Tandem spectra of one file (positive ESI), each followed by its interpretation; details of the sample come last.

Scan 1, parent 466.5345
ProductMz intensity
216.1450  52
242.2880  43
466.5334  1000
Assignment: Tentative composition C32H68N+. This scan alone may not settle the call. Retention time: 10.3 min.

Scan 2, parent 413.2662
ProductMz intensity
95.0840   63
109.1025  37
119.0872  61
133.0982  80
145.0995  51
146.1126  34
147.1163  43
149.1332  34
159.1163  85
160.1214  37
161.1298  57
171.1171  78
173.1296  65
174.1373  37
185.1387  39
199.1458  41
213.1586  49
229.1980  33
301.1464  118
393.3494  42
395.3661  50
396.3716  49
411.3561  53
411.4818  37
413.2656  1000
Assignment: Tentative composition C24H38NaO4+. Retention time: 10.3 min.
Fragment ions: m/z 147.1163 C11H15+; m/z 149.1332 C11H17+; m/z 159.1163 C12H15+; m/z 171.1171 C13H15+; m/z 413.2656 precursor
Possible structures for C24H38O4 [M+Na]+ (probability): Apocholic acid, CC(CCC(=O)O)C1CCC2=C3CCC4CC(O)CCC4(C)C3CC(O)C21C (0.36); other (0.64)

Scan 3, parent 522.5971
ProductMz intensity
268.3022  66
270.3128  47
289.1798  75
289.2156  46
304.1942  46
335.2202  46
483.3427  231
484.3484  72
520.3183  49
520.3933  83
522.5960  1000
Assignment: Tentative composition C36H76N+. Retention time: 10.3 min.

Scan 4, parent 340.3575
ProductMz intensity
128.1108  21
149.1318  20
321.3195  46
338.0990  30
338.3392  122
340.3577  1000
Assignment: Tentative composition C22H46NO+. Retention time: 10.4 min.

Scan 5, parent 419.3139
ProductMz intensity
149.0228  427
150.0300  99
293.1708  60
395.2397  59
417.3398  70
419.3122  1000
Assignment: Tentative composition C24H44NaO4+. Retention time: 10.5 min.

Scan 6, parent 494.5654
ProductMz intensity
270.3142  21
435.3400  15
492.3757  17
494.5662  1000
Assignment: [M]+ of C34H72N; a weak lead is Dihexadecyldimethylammonium, CCCCCCCCCCCCCCCC[N+](C)(C)CCCCCCCCCCCCCCCC or something close to it. Retention time: 10.6 min.

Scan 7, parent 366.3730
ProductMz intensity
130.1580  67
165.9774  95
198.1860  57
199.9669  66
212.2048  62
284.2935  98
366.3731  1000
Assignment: The ion is C24H48NO+. Retention time: 10.6 min.

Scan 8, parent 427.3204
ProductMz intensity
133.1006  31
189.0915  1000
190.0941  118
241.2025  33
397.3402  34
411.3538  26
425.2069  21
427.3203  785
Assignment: Tentative composition C28H43O3+. This scan alone may not settle the call. Retention time: 10.7 min.
Fragment ions: m/z 189.0915 C12H13O2+; m/z 427.3203 precursor

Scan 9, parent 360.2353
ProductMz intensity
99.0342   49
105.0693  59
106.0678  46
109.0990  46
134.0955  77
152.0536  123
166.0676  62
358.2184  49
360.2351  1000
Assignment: C22H34NOS+; most likely C22H33NOS as [M+H]+. No structure assigned. Retention time: 10.8 min.
Fragment ions: m/z 105.0693 C8H9+; m/z 106.0678 C4H12NS+; m/z 134.0955 C9H12N+; m/z 152.0536 C8H10NS+; m/z 166.0676 C9H12NS+; m/z 360.2351 precursor
Possible structures for C22H33NOS [M+H]+ (probability): Curacin D, C=CCC(CCC=CC=CCCC=CC1CSC(C2CC2C)=N1)OC (0.46); C=CCC(CCC(C)=CC=CCCC=CC1CSC(C2CC2)=N1)OC (0.09); C=CCC(O)CCC(C)=CC=CCCC=CC1CSC(C2CC2C)=N1 (0.08); other (0.37)

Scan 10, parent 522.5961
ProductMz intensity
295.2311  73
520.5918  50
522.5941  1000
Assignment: The ion is C36H76N+. This scan alone may not settle the call. Retention time: 10.8 min.

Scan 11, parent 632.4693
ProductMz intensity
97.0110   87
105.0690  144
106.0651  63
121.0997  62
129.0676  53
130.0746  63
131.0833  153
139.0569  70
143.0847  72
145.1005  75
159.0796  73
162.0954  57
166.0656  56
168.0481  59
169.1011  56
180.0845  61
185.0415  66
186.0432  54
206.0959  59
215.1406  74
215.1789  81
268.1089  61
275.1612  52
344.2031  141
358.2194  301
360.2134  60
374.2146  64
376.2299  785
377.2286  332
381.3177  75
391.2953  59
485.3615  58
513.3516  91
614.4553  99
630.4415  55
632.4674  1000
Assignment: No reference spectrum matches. Formula: undetermined. Neutral losses: H2O to 614.4553. By mass alone: 169.1011 C13H13+, 145.1005 C11H13+, 106.0651 C7H8N+. Retention time: 10.9 min.

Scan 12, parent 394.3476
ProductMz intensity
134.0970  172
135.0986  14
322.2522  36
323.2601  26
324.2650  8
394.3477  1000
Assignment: [M+H]+ of C28H43N, probably DODPA, CC(C)(C)CC(C)(C)c1ccc(Nc2ccc(C(C)(C)CC(C)(C)C)cc2)cc1. Class: Benzene and substituted derivatives. Retention time: 11.0 min.
Fragment ions: m/z 134.0970 C9H12N+; m/z 322.2522 C23H32N+ (*C(C)(C)c1ccc(Nc2ccc(C(C)(C)CC(C)(C)C)cc2)cc1); m/z 323.2601 C23H33N+•; m/z 394.3477 precursor
Possible structures for C28H43N [M+H]+ (probability): DODPA, CC(C)(C)CC(C)(C)c1ccc(Nc2ccc(C(C)(C)CC(C)(C)C)cc2)cc1 (0.71); CCCCCC(C)(C)c1ccc(Nc2ccc(C(C)(C)CCCCC)cc2)cc1 (0.12); CCC(C)(C)C(C)(C)c1ccc(Nc2ccc(C(C)(C)C(C)(C)CC)cc2)cc1 (0.04); other (0.13)

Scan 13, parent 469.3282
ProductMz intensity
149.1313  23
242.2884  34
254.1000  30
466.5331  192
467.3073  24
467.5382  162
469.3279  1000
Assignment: Tentative composition C28H46NaO4+. This ion alone may not settle the call. Retention time: 11.0 min.

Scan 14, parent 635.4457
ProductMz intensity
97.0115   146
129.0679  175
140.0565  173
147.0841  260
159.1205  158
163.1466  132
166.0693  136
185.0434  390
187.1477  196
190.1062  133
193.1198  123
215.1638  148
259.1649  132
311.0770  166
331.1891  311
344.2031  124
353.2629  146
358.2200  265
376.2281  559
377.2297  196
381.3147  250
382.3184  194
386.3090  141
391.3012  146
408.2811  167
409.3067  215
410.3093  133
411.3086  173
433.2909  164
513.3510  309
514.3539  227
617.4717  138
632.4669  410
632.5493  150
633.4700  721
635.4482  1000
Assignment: Tentative composition C35H64NaO8+. This scan alone may not settle the call. Retention time: 11.0 min.

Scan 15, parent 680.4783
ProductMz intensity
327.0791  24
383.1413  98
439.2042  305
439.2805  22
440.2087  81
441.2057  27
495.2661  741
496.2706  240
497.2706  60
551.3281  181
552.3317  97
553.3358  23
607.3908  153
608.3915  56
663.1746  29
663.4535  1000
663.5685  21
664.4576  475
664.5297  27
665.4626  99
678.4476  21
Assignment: [M+NH4]+ of C42H63O4P, probably Tris(2,4-di-tert-butylphenyl)phosphate, CC(C)(C)c1ccc(OP(=O)(Oc2ccc(C(C)(C)C)cc2C(C)(C)C)Oc2ccc(C(C)(C)C)cc2C(C)(C)C)c(C(C)(C)C)c1. Class: Organic phosphoric acids and derivatives. Retention time: 11.2 min.
Fragment ions: m/z 383.1413 C22H24O4P+; m/z 439.2042 C26H32O4P+; m/z 495.2661 C30H40O4P+; m/z 551.3281 C34H48O4P+; m/z 607.3908 C38H56O4P+; m/z 663.4535 C42H64O4P+
Possible structures for C42H63O4P [M+NH4]+ (probability): Tris(2,4-di-tert-butylphenyl)phosphate, CC(C)(C)c1ccc(OP(=O)(Oc2ccc(C(C)(C)C)cc2C(C)(C)C)Oc2ccc(C(C)(C)C)cc2C(C)(C)C)c(C(C)(C)C)c1 (0.78); other (0.22)

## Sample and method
Source: Cyanobacteria
Mass spectrometer: maXis
Dataset: Cyanobacteria Plate 32 33 34
Tags: cyanobacterial extracts
